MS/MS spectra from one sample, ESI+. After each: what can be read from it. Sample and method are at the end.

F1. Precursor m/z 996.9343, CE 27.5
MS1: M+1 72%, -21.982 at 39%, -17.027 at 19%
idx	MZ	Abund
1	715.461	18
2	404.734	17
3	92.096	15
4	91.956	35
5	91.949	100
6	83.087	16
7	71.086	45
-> Best ion formula, uncertain: C65H122NO5+. This ion alone may not settle the call. Some main peaks are unassigned, so the spectrum may be mixed. Observed at 1343 s.

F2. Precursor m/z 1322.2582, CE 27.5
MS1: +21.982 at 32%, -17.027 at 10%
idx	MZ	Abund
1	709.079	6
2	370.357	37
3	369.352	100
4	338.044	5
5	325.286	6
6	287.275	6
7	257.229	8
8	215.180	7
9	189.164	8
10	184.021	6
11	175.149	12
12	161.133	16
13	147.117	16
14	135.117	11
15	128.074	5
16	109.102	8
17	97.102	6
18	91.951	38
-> By mass alone: 161.133 C12H17+, 147.117 C11H15+, 135.117 C10H15+, 109.102 C8H13+, 97.102 C7H13+. Observed at 1343 s.

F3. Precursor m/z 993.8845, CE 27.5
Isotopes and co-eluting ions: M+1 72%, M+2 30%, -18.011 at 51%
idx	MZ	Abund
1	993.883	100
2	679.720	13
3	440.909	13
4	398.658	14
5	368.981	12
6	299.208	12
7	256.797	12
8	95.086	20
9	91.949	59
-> Best ion formula, uncertain: C63H118NaO6+. This ion alone may not settle the call. Observed at 1345 s.

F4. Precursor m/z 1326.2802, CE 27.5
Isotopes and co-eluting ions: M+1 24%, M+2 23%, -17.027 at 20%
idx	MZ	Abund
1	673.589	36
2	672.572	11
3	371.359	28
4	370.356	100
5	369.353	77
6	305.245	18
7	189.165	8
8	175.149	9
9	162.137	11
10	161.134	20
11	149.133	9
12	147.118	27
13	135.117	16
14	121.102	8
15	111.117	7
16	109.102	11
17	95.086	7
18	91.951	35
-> By mass alone: 161.134 C12H17+, 149.133 C11H17+, 147.118 C11H15+, 135.117 C10H15+, 121.102 C9H13+, 111.117 C8H15+, 109.102 C8H13+, 95.086 C7H11+. Observed at 1342 s.

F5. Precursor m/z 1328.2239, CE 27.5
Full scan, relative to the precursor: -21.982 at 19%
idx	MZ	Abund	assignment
1	716.628	8
2	675.607	100
3	674.589	9
4	370.357	8
5	369.353	57
6	307.261	79	C18H36NaO2+
7	287.274	5
8	189.165	5	C14H21+
9	175.149	6	C13H19+
10	161.133	11	C12H17+
11	149.133	5	C11H17+
12	147.117	11	C11H15+
13	135.117	8	C10H15+
14	119.086	5	C9H11+
15	109.102	6	C8H13+
16	95.086	7	C7H11+
17	91.956	8
18	91.949	28
-> Best ion formula, uncertain: C90H160NaO4+. Confidence 0.58. Observed at 1342 s.

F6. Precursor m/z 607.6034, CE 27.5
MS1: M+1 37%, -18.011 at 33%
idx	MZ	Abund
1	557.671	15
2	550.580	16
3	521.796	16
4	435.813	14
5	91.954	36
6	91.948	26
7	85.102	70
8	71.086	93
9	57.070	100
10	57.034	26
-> By mass alone: 85.102 C6H13+, 71.086 C5H11+, 57.070 C4H9+, 57.034 C3H5O+. Candidate ion formulas, none certain: C40H79O3+ (55% of fragment height). Observed at 1343 s.

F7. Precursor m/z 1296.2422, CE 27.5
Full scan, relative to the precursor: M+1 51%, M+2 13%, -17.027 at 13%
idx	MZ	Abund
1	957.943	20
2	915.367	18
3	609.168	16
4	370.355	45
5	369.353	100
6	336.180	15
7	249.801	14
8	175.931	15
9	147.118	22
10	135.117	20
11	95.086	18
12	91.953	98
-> By mass alone: 147.118 C11H15+, 95.086 C7H11+. Observed at 1343 s.

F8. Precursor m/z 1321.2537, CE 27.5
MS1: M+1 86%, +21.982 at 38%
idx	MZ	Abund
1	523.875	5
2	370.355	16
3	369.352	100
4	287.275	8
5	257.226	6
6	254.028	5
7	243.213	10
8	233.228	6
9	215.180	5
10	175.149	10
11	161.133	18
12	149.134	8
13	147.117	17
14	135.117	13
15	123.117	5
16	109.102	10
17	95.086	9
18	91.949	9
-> By mass alone: 161.133 C12H17+, 149.134 C11H17+, 147.117 C11H15+, 135.117 C10H15+, 109.102 C8H13+, 95.086 C7H11+. Observed at 1343 s.

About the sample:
Organism: Mus musculus
MS platform: Thermo Q Exactive Orbitrap
Sample: medium: high-fat diet; treatment: dimethyl fumarate; material: blood plasma; chromatography: Reversed phase; Thermo Acclaim C30 (150 x 2.1mm,3um); sample source: Plasma; diet: HFD
Project: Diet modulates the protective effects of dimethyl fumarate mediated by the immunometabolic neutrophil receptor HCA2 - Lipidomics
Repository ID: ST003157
